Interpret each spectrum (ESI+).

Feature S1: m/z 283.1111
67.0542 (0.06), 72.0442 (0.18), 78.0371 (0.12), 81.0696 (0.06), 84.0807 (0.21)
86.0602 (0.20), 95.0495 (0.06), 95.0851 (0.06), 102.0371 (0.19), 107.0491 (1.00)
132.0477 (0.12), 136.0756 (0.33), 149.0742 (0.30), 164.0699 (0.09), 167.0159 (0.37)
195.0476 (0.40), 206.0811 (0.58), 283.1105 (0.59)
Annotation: Likely formula C13H18N2O3S ([M+H]+, ion C13H19N2O3S+). A better scan would help confirm this. It comes off at 264 s.
Ranked candidates for C13H18N2O3S [M+H]+: 0.10 O=C(CCN=C(O)Cc1ccc(O)cc1)NCCS (in silico) | 0.90 something else
Peak assignments: m/z 67.0542 C5H7+ | m/z 72.0442 C3H6NO+ | m/z 78.0371 C2H8NS+ | m/z 81.0696 C6H9+ | m/z 84.0807 C5H10N+ (loss of C8H9NO3S) | m/z 86.0602 C4H8NO+ (loss of C9H11NO2S) | m/z 95.0495 C6H7O+ (loss of C7H12N2O2S) | m/z 95.0851 C7H11+ (loss of C6H8N2O3S) | m/z 102.0371 C4H8NS+ (loss of C9H11NO3) | m/z 107.0491 C7H7O+ (loss of C6H12N2O2S) | m/z 132.0477 C5H10NOS+ (loss of C8H9NO2) | m/z 136.0756 C8H10NO+ (loss of C5H9NO2S) | m/z 149.0742 C5H13N2OS+ (loss of C8H6O2) | m/z 164.0699 C9H10NO2+ (loss of C4H9NOS) | m/z 167.0159 C8H7O2S+ (loss of C5H12N2O) | m/z 195.0476 C10H11O2S+ (loss of C3H8N2O) | m/z 206.0811 C11H12NO3+ (loss of C2H7NS) | m/z 283.1105 C13H19N2O3S+ precursor

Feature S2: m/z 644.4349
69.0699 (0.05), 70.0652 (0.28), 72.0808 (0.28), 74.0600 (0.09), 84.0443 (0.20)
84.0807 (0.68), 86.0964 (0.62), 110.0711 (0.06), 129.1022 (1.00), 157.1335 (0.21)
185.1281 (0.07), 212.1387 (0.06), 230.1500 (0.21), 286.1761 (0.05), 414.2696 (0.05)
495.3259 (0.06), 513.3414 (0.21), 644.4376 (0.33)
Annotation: Tentative composition C30H58N7O8+. Another ion of the same compound would help confirm this. It comes off at 228 s.
Peak assignments: m/z 69.0699 C5H9+ | m/z 70.0652 C4H8N+ | m/z 72.0808 C4H10N+ | m/z 74.0600 C3H8NO+ | m/z 84.0443 C4H6NO+ | m/z 84.0807 C5H10N+ | m/z 86.0964 C5H12N+ | m/z 110.0711 C5H8N3+ | m/z 129.1022 C6H13N2O+ | m/z 157.1335 C8H17N2O+ | m/z 185.1281 C9H17N2O2+ | m/z 212.1387 C10H18N3O2+ | m/z 230.1500 C10H20N3O3+ | m/z 286.1761 C13H24N3O4+ | m/z 414.2696 C19H36N5O5+ | m/z 644.4376 C30H58N7O8+ precursor

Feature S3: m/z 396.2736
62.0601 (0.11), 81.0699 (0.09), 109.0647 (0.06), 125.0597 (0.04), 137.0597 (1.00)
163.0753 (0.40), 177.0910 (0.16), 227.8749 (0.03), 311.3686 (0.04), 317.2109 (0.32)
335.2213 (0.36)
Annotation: Likely formula C22H37NO5 ([M+H]+, ion C22H38NO5+). It comes off at 317 s.
Peak assignments: m/z 62.0601 C2H8NO+ | m/z 81.0699 C6H9+ | m/z 109.0647 C7H9O+ | m/z 125.0597 C7H9O2+ | m/z 137.0597 C8H9O2+ | m/z 163.0753 C10H11O2+ | m/z 177.0910 C11H13O2+ | m/z 317.2109 C20H29O3+ (loss of C2H9NO2) | m/z 335.2213 C20H31O4+ (loss of C2H7NO)

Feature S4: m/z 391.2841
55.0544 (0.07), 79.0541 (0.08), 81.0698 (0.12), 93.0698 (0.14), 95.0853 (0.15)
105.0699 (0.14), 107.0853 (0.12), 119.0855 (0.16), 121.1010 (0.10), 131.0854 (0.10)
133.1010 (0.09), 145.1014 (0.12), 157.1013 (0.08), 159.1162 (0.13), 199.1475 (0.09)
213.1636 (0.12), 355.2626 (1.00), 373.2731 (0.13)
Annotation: Likely formula C24H38O4 ([M+H]+, ion C24H39O4+). It comes off at 334 s.
Ranked candidates for C24H38O4 [M+H]+: 0.15 3alpha,12beta-Dihydroxy-5beta-chol-9(11)-en-24-oic Acid, CC(CCC(=O)O)C1CCC2C3CCC4CC(O)CCC4(C)C3=CC(O)C12C | 0.08 3beta-Hydroxy-11-oxo-5beta-cholan-24-oic Acid, CC(CCC(=O)O)C1CCC2C3CCC4CC(O)CCC4(C)C3C(=O)CC12C | 0.06 3alpha,7beta-Dihydroxy-5beta-chol-22-en-24-oic Acid, CC(C=CC(=O)O)C1CCC2C3C(O)CC4CC(O)CCC4(C)C3CCC12C | 0.05 7beta-Hydroxy-12-oxo-5beta-cholan-24-oic Acid, CC(CCC(=O)O)C1CCC2C3C(O)CC4CCCCC4(C)C3CC(=O)C12C | 0.04 3beta,6beta-Dihydroxychol-4-en-24-oic Acid, CC(CCC(=O)O)C1CCC2C3CC(O)C4=CC(O)CCC4(C)C3CCC12C | 0.62 something else
Peak assignments: m/z 55.0544 C4H7+ | m/z 79.0541 C6H7+ | m/z 81.0698 C6H9+ | m/z 93.0698 C7H9+ | m/z 95.0853 C7H11+ | m/z 105.0699 C8H9+ | m/z 107.0853 C8H11+ | m/z 119.0855 C9H11+ | m/z 121.1010 C9H13+ | m/z 131.0854 C10H11+ | m/z 133.1010 C10H13+ | m/z 145.1014 C11H13+ | m/z 157.1013 C12H13+ | m/z 159.1162 C12H15+ | m/z 199.1475 C15H19+ (loss of C9H20O4) | m/z 213.1636 C16H21+ (loss of C8H18O4) | m/z 355.2626 C24H35O2+ (loss of 2 H2O) | m/z 373.2731 C24H37O3+ (loss of H2O)

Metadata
Sample origin: Mus musculus
Mass spectrometer: Q Exactive
Sample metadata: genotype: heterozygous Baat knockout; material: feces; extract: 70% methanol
Title: BAAT knockout mouse metabolome
Tags: Mouse, bile acid, BAAT
Repository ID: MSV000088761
